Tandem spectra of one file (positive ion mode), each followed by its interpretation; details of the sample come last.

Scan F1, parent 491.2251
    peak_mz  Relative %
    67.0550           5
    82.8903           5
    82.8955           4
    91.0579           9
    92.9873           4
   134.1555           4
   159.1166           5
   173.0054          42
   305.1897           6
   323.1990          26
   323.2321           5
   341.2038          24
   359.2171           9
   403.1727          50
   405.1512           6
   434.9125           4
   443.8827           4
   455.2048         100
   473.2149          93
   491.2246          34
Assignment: C24H36NaO9+; most likely C24H36O9 as [M+Na]+. No structure assigned. tR 6.9 min.
Peak formulas, by exact mass: 491.2246 precursor | 473.2149 C24H34NaO8+ loss of H2O | 405.1512 C19H26NaO8+ loss of C5H10O | 403.1727 C20H28NaO7+ loss of C4H8O2 | 323.1990 C20H28NaO2+ | 305.1897 C22H25O+ | 173.0054 C4H6NaO6+ | 159.1166 C12H15+ | 67.0550 C5H7+

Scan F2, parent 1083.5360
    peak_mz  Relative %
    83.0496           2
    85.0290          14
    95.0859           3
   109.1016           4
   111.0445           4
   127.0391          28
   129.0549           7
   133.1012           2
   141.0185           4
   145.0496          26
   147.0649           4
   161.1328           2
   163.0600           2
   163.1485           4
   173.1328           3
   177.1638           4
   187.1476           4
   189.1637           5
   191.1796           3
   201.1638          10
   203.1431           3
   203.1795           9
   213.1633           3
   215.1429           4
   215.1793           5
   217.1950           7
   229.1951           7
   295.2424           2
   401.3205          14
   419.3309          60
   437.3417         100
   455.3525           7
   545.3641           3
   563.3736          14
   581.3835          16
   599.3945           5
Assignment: Tentative composition C54H83O22+. Likely class: Prenol lipids. tR 7.0 min.
Peak formulas, by exact mass: 599.3945 C36H55O7+ | 455.3525 C30H47O3+ | 437.3417 C30H45O2+ | 419.3309 C30H43O+ | 401.3205 C30H41+ | 229.1951 C17H25+ | 217.1950 C16H25+ | 215.1793 C16H23+ | 203.1795 C15H23+ | 201.1638 C15H21+ | 189.1637 C14H21+ | 177.1638 C13H21+ | 163.1485 C12H19+ | 145.0496 C6H9O4+ | 129.0549 C6H9O3+ | 127.0391 C6H7O3+ | 85.0290 C4H5O2+

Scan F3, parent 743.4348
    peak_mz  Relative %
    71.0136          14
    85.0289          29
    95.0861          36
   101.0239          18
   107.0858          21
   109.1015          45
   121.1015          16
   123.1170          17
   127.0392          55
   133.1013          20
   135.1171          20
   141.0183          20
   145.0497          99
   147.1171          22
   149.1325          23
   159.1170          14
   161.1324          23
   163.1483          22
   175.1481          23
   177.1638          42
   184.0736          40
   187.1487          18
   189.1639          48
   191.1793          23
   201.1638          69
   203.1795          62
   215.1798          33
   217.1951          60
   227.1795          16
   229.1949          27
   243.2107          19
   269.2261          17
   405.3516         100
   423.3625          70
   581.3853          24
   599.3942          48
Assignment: Small ions: 163.1483 C12H19+, 161.1324 C12H17+, 159.1170 C12H15+, 149.1325 C11H17+, 147.1171 C11H15+, 145.0497 C6H9O4+, 135.1171 C10H15+, 133.1013 C10H13+, 127.0392 C6H7O3+, 123.1170 C9H15+, 121.1015 C9H13+, 109.1015 C8H13+, 107.0858 C8H11+, 101.0239 C4H5O3+, 95.0861 C7H11+, 85.0289 C4H5O2+. Candidate ion formulas, none certain: C42H63O11+ (100% of fragment height); C40H64NaO11+ (100% of fragment height). tR 7.1 min.

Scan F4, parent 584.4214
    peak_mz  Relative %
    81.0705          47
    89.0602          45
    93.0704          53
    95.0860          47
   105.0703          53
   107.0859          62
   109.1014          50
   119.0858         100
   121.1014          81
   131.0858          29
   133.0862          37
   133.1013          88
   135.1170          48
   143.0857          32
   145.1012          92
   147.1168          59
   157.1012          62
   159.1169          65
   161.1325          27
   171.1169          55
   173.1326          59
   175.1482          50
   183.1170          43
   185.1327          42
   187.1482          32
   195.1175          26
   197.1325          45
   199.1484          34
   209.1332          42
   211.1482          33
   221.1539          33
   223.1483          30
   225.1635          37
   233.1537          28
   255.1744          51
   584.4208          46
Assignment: Small ions: 173.1326 C13H17+, 171.1169 C13H15+, 161.1325 C12H17+, 159.1169 C12H15+, 157.1012 C12H13+, 147.1168 C11H15+, 145.1012 C11H13+, 143.0857 C11H11+, 135.1170 C10H15+, 133.1013 C10H13+, 133.0862 C6H13O3+, 131.0858 C10H11+, 121.1014 C9H13+, 119.0858 C9H11+, 109.1014 C8H13+, 107.0859 C8H11+, 105.0703 C8H9+, 95.0860 C7H11+, 93.0704 C7H9+, 89.0602 C4H9O2+, 81.0705 C6H9+. tR 7.8 min.

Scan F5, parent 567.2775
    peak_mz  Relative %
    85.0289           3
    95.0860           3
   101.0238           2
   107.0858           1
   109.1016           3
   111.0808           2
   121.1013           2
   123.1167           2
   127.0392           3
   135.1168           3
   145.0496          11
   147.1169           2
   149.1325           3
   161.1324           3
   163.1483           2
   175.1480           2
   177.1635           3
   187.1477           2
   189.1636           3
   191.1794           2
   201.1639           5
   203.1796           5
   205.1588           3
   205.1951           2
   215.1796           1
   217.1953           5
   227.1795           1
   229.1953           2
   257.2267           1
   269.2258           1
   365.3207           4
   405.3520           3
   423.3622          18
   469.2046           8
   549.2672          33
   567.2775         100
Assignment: C27H44NaO11+; most likely C27H44O11 as [M+Na]+. No structure assigned. This scan alone may not settle the call. tR 7.0 min.
Peak formulas, by exact mass: 567.2775 precursor | 549.2672 C27H42NaO10+ loss of H2O | 469.2046 C21H34NaO10+ loss of C6H10O | 269.2258 C20H29+ | 229.1953 C17H25+ | 227.1795 C17H23+ | 217.1953 C16H25+ | 215.1796 C16H23+ | 205.1951 C15H25+ | 205.1588 C14H21O+ | 203.1796 C15H23+ | 201.1639 C15H21+ | 191.1794 C14H23+ | 189.1636 C14H21+ | 187.1477 C14H19+ | 177.1635 C13H21+ | 175.1480 C13H19+ | 163.1483 C12H19+ | 161.1324 C12H17+ | 149.1325 C11H17+ | 147.1169 C11H15+ | 145.0496 C6H9O4+ | 135.1168 C10H15+ | 127.0392 C6H7O3+ | 123.1167 C9H15+ | 121.1013 C9H13+ | 111.0808 C7H11O+ | 109.1016 C8H13+ | 107.0858 C8H11+ | 101.0238 C4H5O3+ | 95.0860 C7H11+ | 85.0289 C4H5O2+

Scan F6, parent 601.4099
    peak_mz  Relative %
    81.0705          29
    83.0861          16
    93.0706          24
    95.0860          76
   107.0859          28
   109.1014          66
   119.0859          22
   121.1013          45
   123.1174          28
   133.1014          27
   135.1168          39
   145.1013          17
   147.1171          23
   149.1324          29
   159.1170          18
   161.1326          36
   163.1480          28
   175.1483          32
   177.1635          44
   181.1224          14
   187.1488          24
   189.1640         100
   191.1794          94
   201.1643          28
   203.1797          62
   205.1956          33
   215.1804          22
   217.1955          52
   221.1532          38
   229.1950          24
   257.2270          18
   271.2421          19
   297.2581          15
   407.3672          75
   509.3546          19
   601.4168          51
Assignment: Candidate ion formulas, none certain: C36H57O7+ (100% of fragment height). If right, neutral C36H56O7, [M+H]+. Under C36H57O7+: fragment formulas: 407.3672 C30H47+, 297.2581 C22H33+, 271.2421 C20H31+, 257.2270 C19H29+, 229.1950 C17H25+, 221.1532 C14H21O2+, 217.1955 C16H25+, 215.1804 C16H23+, 205.1956 C15H25+, 203.1797 C15H23+, 201.1643 C15H21+, 191.1794 C14H23+, 189.1640 C14H21+, 187.1488 C14H19+, 181.1224 C11H17O2+, 177.1635 C13H21+, 175.1483 C13H19+, 163.1480 C12H19+, 161.1326 C12H17+, 159.1170 C12H15+, 149.1324 C11H17+, 147.1171 C11H15+, 145.1013 C11H13+, 135.1168 C10H15+, 133.1014 C10H13+, 123.1174 C9H15+, 121.1013 C9H13+, 119.0859 C9H11+, 109.1014 C8H13+, 107.0859 C8H11+, 95.0860 C7H11+, 93.0706 C7H9+, 83.0861 C6H11+, 81.0705 C6H9+. tR 7.3 min.

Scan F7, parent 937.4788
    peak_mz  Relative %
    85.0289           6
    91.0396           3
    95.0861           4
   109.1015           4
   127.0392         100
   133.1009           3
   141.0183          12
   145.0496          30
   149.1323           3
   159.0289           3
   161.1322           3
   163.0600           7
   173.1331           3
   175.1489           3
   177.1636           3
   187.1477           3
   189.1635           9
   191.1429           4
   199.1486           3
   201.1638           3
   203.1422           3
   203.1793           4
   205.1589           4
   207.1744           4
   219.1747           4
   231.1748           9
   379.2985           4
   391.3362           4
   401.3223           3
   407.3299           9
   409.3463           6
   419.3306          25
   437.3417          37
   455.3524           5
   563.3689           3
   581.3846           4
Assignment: Tentative composition C48H73O18+. tR 6.7 min.
Peak formulas, by exact mass: 581.3846 C36H53O6+ | 455.3524 C30H47O3+ | 437.3417 C30H45O2+ | 419.3306 C30H43O+ | 409.3463 C29H45O+ | 407.3299 C29H43O+ | 231.1748 C16H23O+ | 205.1589 C14H21O+ | 189.1635 C14H21+ | 163.0600 C6H11O5+ | 145.0496 C6H9O4+ | 141.0183 C6H5O4+ | 127.0392 C6H7O3+ | 85.0289 C4H5O2+

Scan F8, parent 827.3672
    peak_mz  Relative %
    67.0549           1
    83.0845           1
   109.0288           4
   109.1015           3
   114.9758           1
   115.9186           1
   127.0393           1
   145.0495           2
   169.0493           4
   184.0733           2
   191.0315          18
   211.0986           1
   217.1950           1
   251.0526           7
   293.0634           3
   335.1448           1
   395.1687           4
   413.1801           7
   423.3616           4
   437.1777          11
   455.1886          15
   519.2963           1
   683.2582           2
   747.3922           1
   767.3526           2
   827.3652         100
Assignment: C38H60NaO18+; most likely C38H60O18 as [M+Na]+. No structure assigned. tR 7.1 min.
Peak formulas, by exact mass: 827.3652 precursor | 767.3526 C38H55O16+ loss of H5NaO2 | 519.2963 C29H43O8+ | 455.1886 C20H32NaO10+ | 437.1777 C20H30NaO9+ | 395.1687 C18H28NaO8+ | 335.1448 C25H19O+ | 293.0634 C12H14NaO7+ | 251.0526 C10H12NaO6+ | 217.1950 C16H25+ | 191.0315 C8H8NaO4+ | 184.0733 C9H12O4+• | 169.0493 C8H9O4+ | 145.0495 C6H9O4+ | 127.0393 C6H7O3+ | 109.1015 C8H13+ | 109.0288 C6H5O2+ | 67.0549 C5H7+

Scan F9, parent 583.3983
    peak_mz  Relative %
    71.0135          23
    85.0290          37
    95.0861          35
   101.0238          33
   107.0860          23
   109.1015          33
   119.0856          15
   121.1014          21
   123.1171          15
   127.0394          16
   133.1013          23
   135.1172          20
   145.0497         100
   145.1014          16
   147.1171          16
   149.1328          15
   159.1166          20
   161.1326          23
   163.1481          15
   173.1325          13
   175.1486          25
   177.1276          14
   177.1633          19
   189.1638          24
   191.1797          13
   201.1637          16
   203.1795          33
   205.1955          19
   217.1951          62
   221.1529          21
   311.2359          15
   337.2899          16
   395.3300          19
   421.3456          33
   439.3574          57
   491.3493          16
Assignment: Tentative composition C36H55O6+. tR 7.3 min.
Peak formulas, by exact mass: 439.3574 C30H47O2+ | 421.3456 C30H45O+ | 395.3300 C28H43O+ | 337.2899 C25H37+ | 217.1951 C16H25+ | 205.1955 C15H25+ | 203.1795 C15H23+ | 201.1637 C15H21+ | 191.1797 C14H23+ | 189.1638 C14H21+ | 177.1633 C13H21+ | 177.1276 C12H17O+ | 175.1486 C13H19+ | 173.1325 C13H17+ | 163.1481 C12H19+ | 161.1326 C12H17+ | 159.1166 C12H15+ | 149.1328 C11H17+ | 147.1171 C11H15+ | 145.1014 C11H13+ | 145.0497 C6H9O4+ | 135.1172 C10H15+ | 133.1013 C10H13+ | 127.0394 C6H7O3+ | 123.1171 C9H15+ | 121.1014 C9H13+ | 119.0856 C9H11+ | 109.1015 C8H13+ | 107.0860 C8H11+ | 101.0238 C4H5O3+ | 95.0861 C7H11+ | 85.0290 C4H5O2+ | 71.0135 C3H3O2+

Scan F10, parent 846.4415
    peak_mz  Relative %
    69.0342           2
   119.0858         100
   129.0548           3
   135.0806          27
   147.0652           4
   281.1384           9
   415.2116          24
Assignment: Small ions: 135.0806 C9H11O+, 119.0858 C9H11+. tR 7.6 min.

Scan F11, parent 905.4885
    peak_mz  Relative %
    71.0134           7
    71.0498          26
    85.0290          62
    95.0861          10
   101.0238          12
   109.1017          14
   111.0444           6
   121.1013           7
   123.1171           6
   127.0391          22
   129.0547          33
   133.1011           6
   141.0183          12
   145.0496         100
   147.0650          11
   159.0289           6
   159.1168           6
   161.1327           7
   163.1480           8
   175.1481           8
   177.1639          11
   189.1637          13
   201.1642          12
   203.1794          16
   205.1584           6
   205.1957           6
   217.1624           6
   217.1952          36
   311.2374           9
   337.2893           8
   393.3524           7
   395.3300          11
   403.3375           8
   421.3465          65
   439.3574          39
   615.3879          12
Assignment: Tentative composition C48H73O16+. tR 7.1 min.
Peak formulas, by exact mass: 615.3879 C36H55O8+ | 439.3574 C30H47O2+ | 421.3465 C30H45O+ | 403.3375 C30H43+ | 395.3300 C28H43O+ | 393.3524 C29H45+ | 337.2893 C25H37+ | 311.2374 C22H31O+ | 217.1952 C16H25+ | 205.1957 C15H25+ | 205.1584 C14H21O+ | 203.1794 C15H23+ | 201.1642 C15H21+ | 189.1637 C14H21+ | 177.1639 C13H21+ | 175.1481 C13H19+ | 163.1480 C12H19+ | 161.1327 C12H17+ | 159.1168 C12H15+ | 159.0289 C6H7O5+ | 147.0650 C6H11O4+ | 145.0496 C6H9O4+ | 141.0183 C6H5O4+ | 133.1011 C10H13+ | 129.0547 C6H9O3+ | 127.0391 C6H7O3+ | 123.1171 C9H15+ | 121.1013 C9H13+ | 111.0444 C6H7O2+ | 109.1017 C8H13+ | 101.0238 C4H5O3+ | 95.0861 C7H11+ | 85.0290 C4H5O2+ | 71.0498 C4H7O+ | 71.0134 C3H3O2+

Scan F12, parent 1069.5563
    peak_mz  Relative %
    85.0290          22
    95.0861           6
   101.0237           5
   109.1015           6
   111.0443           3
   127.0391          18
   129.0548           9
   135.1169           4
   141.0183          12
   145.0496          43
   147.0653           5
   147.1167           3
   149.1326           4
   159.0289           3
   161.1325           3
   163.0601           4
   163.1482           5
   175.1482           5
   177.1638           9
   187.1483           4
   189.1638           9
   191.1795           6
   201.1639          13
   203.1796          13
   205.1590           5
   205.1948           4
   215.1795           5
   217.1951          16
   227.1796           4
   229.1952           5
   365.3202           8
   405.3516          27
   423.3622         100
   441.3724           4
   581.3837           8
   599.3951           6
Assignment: [M+H]+ of C54H84O21; probably Soyasaponin bg, CC1=C(O)C(=O)CC(OC2CC(C)(C)CC3C4=CCC5C6(C)CCC(OC7OC(C(=O)O)C(O)C(O)C7OC7OC(CO)C(O)C(O)C7OC7OC(C)C(O)C(O)C7O)C(C)(CO)C6CCC5(C)C4(C)CCC23C)O1 or a near isomer. tR 7.1 min.
Structure candidates, most likely first: 0.20 Soyasaponin bg, CC1=C(O)C(=O)CC(OC2CC(C)(C)CC3C4=CCC5C6(C)CCC(OC7OC(C(=O)O)C(O)C(O)C7OC7OC(CO)C(O)C(O)C7OC7OC(C)C(O)C(O)C7O)C(C)(CO)C6CCC5(C)C4(C)CCC23C)O1 as [M+H]+ | 0.03 Primulic acid, CC1OC(OC2C(OC3CCC4(C)C(CCC5(C)C4CC=C4C6CC(C)(C)CCC6(CO)C(O)CC45C)C3(C)C)OC(C(=O)O)C(OC3OC(COC4OC(CO)C(O)C(O)C4O)C(O)C(O)C3O)C2O)C(O)C(O)C1O as [M+H-2H2O]+ | 0.77 not listed
Peak formulas, by exact mass: 599.3951 C36H55O7+ | 423.3622 C30H47O+ | 405.3516 C30H45+ | 365.3202 C27H41+ | 229.1952 C17H25+ | 217.1951 C16H25+ | 215.1795 C16H23+ | 205.1590 C14H21O+ | 203.1796 C15H23+ | 201.1639 C15H21+ | 191.1795 C14H23+ | 189.1638 C14H21+ | 177.1638 C13H21+ | 175.1482 C13H19+ | 163.1482 C12H19+ | 163.0601 C6H11O5+ | 149.1326 C11H17+ | 147.0653 C6H11O4+ | 145.0496 C6H9O4+ | 141.0183 C6H5O4+ | 135.1169 C10H15+ | 129.0548 C6H9O3+ | 127.0391 C6H7O3+ | 109.1015 C8H13+ | 101.0237 C4H5O3+ | 95.0861 C7H11+ | 85.0290 C4H5O2+

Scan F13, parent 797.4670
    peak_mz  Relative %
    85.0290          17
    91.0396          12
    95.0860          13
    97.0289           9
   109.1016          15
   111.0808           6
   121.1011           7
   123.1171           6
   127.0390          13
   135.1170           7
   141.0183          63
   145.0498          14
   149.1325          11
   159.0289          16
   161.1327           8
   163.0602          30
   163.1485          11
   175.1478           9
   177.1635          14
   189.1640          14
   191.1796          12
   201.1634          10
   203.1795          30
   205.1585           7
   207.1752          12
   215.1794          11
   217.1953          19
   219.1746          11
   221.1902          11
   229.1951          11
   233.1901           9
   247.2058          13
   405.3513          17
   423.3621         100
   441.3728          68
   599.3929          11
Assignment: Tentatively Soyasaponin III, CC1(C)CC(O)C2(C)CCC3(C)C(=CCC4C5(C)CCC(OC6OC(C(=O)O)C(O)C(O)C6OC6OC(CO)C(O)C(O)C6O)C(C)(CO)C5CCC43C)C2C1 or a related isomer (C42H68O14, [M+H]+). Likely class: Prenol lipids. tR 6.7 min.
Structure candidates for C42H68O14 [M+H]+, most likely first: 0.66 Soyasaponin III, CC1(C)CC(O)C2(C)CCC3(C)C(=CCC4C5(C)CCC(OC6OC(C(=O)O)C(O)C(O)C6OC6OC(CO)C(O)C(O)C6O)C(C)(CO)C5CCC43C)C2C1 | 0.07 CC1(C)CC2C3=CCC4C5(C)CCC(OC6OC(C(=O)O)C(O)C(O)C6OC6OC(CO)C(O)C(O)C6O)C(C)(CO)C5CCC4(C)C3(C)CCC2(C)CC1O | 0.27 not listed
Peak formulas, by exact mass: 599.3929 C36H55O7+ | 441.3728 C30H49O2+ | 423.3621 C30H47O+ | 405.3513 C30H45+ | 247.2058 C17H27O+ | 233.1901 C16H25O+ | 229.1951 C17H25+ | 221.1902 C15H25O+ | 219.1746 C15H23O+ | 217.1953 C16H25+ | 215.1794 C16H23+ | 207.1752 C14H23O+ | 205.1585 C14H21O+ | 203.1795 C15H23+ | 201.1634 C15H21+ | 191.1796 C14H23+ | 189.1640 C14H21+ | 177.1635 C13H21+ | 175.1478 C13H19+ | 163.1485 C12H19+ | 163.0602 C6H11O5+ | 161.1327 C12H17+ | 159.0289 C6H7O5+ | 149.1325 C11H17+ | 145.0498 C6H9O4+ | 141.0183 C6H5O4+ | 135.1170 C10H15+ | 127.0390 C6H7O3+ | 123.1171 C9H15+ | 121.1011 C9H13+ | 111.0808 C7H11O+ | 109.1016 C8H13+ | 97.0289 C5H5O2+ | 95.0860 C7H11+ | 91.0396 C3H7O3+ | 85.0290 C4H5O2+

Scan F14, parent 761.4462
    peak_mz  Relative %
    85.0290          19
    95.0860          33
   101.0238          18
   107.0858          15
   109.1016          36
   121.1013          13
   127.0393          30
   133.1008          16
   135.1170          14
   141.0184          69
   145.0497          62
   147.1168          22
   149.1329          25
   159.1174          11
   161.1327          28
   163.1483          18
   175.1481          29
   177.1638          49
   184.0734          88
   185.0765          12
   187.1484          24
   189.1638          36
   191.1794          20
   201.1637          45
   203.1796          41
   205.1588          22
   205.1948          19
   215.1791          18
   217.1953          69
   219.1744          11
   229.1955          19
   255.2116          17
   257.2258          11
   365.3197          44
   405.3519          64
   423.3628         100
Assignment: Small ions: 163.1483 C12H19+, 161.1327 C12H17+, 159.1174 C12H15+, 149.1329 C11H17+, 147.1168 C11H15+, 145.0497 C6H9O4+, 141.0184 C6H5O4+, 135.1170 C10H15+, 133.1008 C10H13+, 127.0393 C6H7O3+, 121.1013 C9H13+, 109.1016 C8H13+, 107.0858 C8H11+, 101.0238 C4H5O3+, 95.0860 C7H11+, 85.0290 C4H5O2+. tR 6.9 min.

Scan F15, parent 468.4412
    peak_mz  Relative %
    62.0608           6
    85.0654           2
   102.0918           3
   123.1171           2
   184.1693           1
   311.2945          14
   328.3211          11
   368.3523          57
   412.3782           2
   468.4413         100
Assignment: [M+H]+ of C29H57NO3; probably CCCCCCCCCCCCCCCCCC(=O)OCCN1C(C)(C)CC(O)CC1(C)C or a near isomer. Likely class: Fatty Acyls. tR 7.6 min.
Structure candidates for C29H57NO3 [M+H]+, most likely first: 0.71 CCCCCCCCCCCCCCCCCC(=O)OCCN1C(C)(C)CC(O)CC1(C)C | 0.29 not listed
Peak formulas, by exact mass: 468.4413 precursor | 368.3523 C23H46NO2+ | 328.3211 C20H42NO2+ | 311.2945 C20H39O2+ | 123.1171 C9H15+ | 102.0918 C5H12NO+ | 62.0608 C2H8NO+

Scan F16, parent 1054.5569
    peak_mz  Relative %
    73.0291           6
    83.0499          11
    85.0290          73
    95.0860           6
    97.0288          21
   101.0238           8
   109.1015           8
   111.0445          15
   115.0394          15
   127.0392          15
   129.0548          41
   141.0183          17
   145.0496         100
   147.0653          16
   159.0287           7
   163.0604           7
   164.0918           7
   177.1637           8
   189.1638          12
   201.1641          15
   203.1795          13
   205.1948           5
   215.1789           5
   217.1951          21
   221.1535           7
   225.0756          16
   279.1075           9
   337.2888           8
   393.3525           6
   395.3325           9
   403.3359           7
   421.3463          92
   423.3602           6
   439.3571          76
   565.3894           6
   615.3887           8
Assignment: C53H84NO20+; most likely C53H80O20 as [M+NH4]+. No structure assigned. tR 7.2 min.
Peak formulas, by exact mass: 615.3887 C36H55O8+ | 439.3571 C30H47O2+ | 421.3463 C30H45O+ | 403.3359 C30H43+ | 395.3325 C28H43O+ | 393.3525 C29H45+ | 337.2888 C25H37+ | 279.1075 C11H19O8+ | 225.0756 C11H13O5+ | 221.1535 C14H21O2+ | 217.1951 C16H25+ | 215.1789 C16H23+ | 205.1948 C15H25+ | 203.1795 C15H23+ | 201.1641 C15H21+ | 189.1638 C14H21+ | 177.1637 C13H21+ | 164.0918 C6H14NO4+ | 163.0604 C6H11O5+ | 159.0287 C6H7O5+ | 147.0653 C6H11O4+ | 145.0496 C6H9O4+ | 141.0183 C6H5O4+ | 129.0548 C6H9O3+ | 127.0392 C6H7O3+ | 115.0394 C5H7O3+ | 111.0445 C6H7O2+ | 109.1015 C8H13+ | 101.0238 C4H5O3+ | 97.0288 C5H5O2+ | 95.0860 C7H11+ | 85.0290 C4H5O2+ | 83.0499 C5H7O+ | 73.0291 C3H5O2+

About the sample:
Species named by the depositors: Viridiplantae
MS platform: Orbitrap Fusion
Run details: setting: botanical garden, adult live plants
Project: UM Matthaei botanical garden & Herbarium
Keywords: Plant peptides
Accession: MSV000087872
